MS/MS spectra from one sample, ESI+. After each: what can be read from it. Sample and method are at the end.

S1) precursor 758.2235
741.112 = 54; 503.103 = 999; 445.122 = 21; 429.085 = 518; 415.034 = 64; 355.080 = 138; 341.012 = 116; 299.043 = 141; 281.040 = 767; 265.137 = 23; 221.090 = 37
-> Likely siloxane background ion. A better scan would help confirm this. Confidence 0.93. Retention 22.6 min.

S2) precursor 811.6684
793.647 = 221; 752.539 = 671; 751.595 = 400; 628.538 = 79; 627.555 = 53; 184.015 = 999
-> Tentative composition C47H92N2O6P+. A better scan would help confirm this. Retention 22.0 min.

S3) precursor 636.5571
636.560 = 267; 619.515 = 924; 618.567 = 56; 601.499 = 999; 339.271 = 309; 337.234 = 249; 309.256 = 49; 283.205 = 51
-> The ion is C39H74NO5+. A better scan would help confirm this. Retention 22.4 min.

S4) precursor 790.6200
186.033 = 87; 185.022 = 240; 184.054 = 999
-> Tentative composition C47H84NO8+. A better scan would help confirm this. Much of the strong signal is not assigned to this ion. Retention 21.8 min.

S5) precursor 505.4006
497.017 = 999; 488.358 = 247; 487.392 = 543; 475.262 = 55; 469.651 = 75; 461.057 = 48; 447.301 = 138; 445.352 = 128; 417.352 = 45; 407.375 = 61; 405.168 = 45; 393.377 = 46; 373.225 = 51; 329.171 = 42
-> Tentative composition C30H53N2O4+. Retention 22.4 min.

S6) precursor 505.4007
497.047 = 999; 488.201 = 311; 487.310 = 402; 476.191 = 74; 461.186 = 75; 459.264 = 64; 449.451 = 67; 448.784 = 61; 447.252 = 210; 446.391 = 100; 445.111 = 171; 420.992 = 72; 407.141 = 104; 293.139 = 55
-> Tentative composition C30H53N2O4+. A better scan would help confirm this. Retention 20.9 min.

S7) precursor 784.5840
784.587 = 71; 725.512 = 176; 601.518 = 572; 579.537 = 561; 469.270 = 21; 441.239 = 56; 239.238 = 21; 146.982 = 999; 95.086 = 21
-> Tentative composition C42H84NNaO8P+. Likely class: Glycerophospholipids. Confidence 0.63. Retention 21.8 min.
Peak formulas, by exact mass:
m/z 784.587 C42H84NNaO8P+ precursor
m/z 725.512 C39H75NaO8P+ (loss of C3H9N)
m/z 601.518 C37H70NaO4+
m/z 579.537 C37H71O4+
m/z 441.239 C21H39NaO6P+
m/z 146.982 C2H5NaO4P+

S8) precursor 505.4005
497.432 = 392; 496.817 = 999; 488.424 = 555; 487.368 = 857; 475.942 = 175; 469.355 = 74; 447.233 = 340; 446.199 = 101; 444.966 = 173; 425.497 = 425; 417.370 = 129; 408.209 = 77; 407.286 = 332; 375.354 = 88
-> Tentative composition C30H53N2O4+. A better scan would help confirm this. Retention 22.0 min.

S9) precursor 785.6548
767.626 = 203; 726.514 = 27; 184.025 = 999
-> The ion is C45H90N2O6P+. Retention 22.3 min.

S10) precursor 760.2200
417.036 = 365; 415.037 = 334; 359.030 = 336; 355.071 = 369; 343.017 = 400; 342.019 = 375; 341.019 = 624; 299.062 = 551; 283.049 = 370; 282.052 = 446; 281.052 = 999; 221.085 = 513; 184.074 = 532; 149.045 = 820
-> Small ions: 149.045 C5H9O5+. Formula: undetermined. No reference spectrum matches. Retention 22.7 min.

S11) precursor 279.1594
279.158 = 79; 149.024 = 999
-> Ion C16H23O4+, likely [M+H]+ of C16H22O4; structure open. Confidence 0.85. Retention 22.2 min.
Peak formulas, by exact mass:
m/z 279.158 C16H23O4+ precursor
m/z 149.024 C8H5O3+
Ranked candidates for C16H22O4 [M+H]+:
0.27 Dibutyl phthalate, CCCCOC(=O)c1ccccc1C(=O)OCCCC
0.07 Diisobutyl phthalate, CC(C)COC(=O)c1ccccc1C(=O)OCC(C)C
0.07 Octyl hydrogen phthalate, CCCCCCCCOC(=O)c1ccccc1C(=O)O
0.59 something else

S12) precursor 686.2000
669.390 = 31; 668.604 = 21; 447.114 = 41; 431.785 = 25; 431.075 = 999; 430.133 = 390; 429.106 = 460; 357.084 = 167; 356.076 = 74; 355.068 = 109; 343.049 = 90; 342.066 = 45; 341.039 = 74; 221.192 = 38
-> Likely siloxane background ion. A better scan would help confirm this. Confidence 0.80. Retention 21.6 min.

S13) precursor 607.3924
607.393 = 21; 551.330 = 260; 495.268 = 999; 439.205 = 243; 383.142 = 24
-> Ion C38H56O4P+, likely [M+H]+ of C38H55O4P; structure open. Likely class: Organic phosphoric acids and derivatives. Confidence 0.88. Retention 21.0 min.
Peak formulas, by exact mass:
m/z 607.393 C38H56O4P+ precursor
m/z 551.330 C34H48O4P+ (loss of C4H8)
m/z 495.268 C30H40O4P+
m/z 439.205 C26H32O4P+
Ranked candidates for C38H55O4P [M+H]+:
0.16 CC(C)(C)c1ccc(OP(=O)(Oc2ccc(C(C)(C)C)cc2C(C)(C)C)Oc2ccc(C(C)(C)C)cc2C(C)(C)C)cc1 (in silico)
0.04 (2-tert-butylphenyl) bis(2,4-ditert-butylphenyl) phosphate, CC(C)(C)c1ccc(OP(=O)(Oc2ccccc2C(C)(C)C)Oc2ccc(C(C)(C)C)cc2C(C)(C)C)c(C(C)(C)C)c1
0.80 something else

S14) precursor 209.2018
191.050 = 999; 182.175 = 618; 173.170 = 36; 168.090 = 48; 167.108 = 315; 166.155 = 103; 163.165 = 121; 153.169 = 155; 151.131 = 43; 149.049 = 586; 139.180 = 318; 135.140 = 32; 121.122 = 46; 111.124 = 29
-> The ion is C13H25N2+. A better scan would help confirm this. Retention 21.7 min.

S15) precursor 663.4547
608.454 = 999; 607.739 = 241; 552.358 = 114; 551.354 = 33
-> The ion is C42H64O4P+. A better scan would help confirm this. Much of the strong signal is not assigned to this ion. Retention 21.2 min.

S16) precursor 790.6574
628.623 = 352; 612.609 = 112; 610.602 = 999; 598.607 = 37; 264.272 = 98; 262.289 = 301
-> Tentative composition C48H88NO7+. A better scan would help confirm this. Retention 22.4 min.

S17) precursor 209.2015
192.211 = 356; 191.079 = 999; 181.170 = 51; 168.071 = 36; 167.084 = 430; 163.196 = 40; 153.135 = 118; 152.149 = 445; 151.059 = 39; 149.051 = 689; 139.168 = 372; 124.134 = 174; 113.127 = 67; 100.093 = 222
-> The ion is C13H25N2+. A better scan would help confirm this. Retention 22.1 min.

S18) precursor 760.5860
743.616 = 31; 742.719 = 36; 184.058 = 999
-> The ion is C42H83NO8P+. Retention 20.9 min.

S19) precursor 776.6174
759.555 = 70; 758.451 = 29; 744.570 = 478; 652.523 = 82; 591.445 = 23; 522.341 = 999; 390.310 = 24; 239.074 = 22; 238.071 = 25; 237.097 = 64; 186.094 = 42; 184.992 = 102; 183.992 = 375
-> Tentative composition C43H87NO8P+. Retention 20.9 min.

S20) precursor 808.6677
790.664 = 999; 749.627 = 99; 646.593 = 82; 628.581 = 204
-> Tentative composition C48H90NO8+. A better scan would help confirm this. Retention 22.4 min.

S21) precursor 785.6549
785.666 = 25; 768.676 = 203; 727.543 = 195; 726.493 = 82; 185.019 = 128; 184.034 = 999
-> The ion is C45H90N2O6P+. A better scan would help confirm this. Much of the strong signal is not assigned to this ion. Retention 21.9 min.

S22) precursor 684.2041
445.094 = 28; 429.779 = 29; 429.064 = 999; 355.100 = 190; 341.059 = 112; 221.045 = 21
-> Likely siloxane background ion. A better scan would help confirm this. Confidence 0.93. Retention 21.6 min.

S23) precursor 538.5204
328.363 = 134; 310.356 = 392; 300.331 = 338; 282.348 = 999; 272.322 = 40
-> The ion is C34H68NO3+. A better scan would help confirm this. Much of the strong signal is not assigned to this ion. Retention 22.1 min.

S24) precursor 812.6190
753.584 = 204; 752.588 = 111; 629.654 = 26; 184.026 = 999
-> Tentative composition C46H87NO8P+. A better scan would help confirm this. Much of the strong signal is not assigned to this ion. Retention 21.7 min.

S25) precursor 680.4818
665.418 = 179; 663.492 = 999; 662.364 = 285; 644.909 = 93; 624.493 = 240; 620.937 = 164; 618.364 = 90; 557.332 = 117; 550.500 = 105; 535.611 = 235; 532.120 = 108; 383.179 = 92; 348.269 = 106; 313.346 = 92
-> Tentative composition C42H67NO4P+. Another ion of the same compound would help confirm this. Retention 21.0 min.

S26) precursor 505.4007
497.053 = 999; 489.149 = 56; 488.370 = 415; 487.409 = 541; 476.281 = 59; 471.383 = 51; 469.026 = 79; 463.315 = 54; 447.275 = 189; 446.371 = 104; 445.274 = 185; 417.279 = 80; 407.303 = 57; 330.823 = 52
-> Tentative composition C30H53N2O4+. A better scan would help confirm this. Retention 21.3 min.

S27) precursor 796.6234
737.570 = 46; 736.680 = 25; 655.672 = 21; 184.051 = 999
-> Tentative composition C46H87NO7P+. Retention 21.6 min.

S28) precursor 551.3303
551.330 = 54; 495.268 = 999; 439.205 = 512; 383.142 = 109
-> Ion C34H48O4P+, likely [M+H]+ of C34H47O4P; structure open. Confidence 0.75. Retention 21.1 min.
Peak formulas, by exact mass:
m/z 551.330 C34H48O4P+ precursor
m/z 495.268 C30H40O4P+ (loss of C4H8)
m/z 439.205 C26H32O4P+
m/z 383.142 C22H24O4P+
Ranked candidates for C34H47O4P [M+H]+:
0.28 bis(2,4-ditert-butylphenyl) phenyl phosphate, CC(C)(C)c1ccc(OP(=O)(Oc2ccccc2)Oc2ccc(C(C)(C)C)cc2C(C)(C)C)c(C(C)(C)C)c1
0.03 CC(C)(C)c1ccc(OP(=O)(Oc2ccc(C(C)(C)C)cc2)Oc2ccc(C(C)(C)C)cc2C(C)(C)C)cc1 (in silico)
0.69 something else

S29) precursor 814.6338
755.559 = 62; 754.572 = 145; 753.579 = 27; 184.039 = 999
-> The ion is C46H89NO8P+. A better scan would help confirm this. Retention 21.9 min.

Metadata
Species: Homo sapiens
Instrument: LTQ Velos ETD
Run details: material: cerebrospinal fluid; method: LC-MS/MS lipidomics, positive mode; clinical group: reference population, no known metabolic disease
Study: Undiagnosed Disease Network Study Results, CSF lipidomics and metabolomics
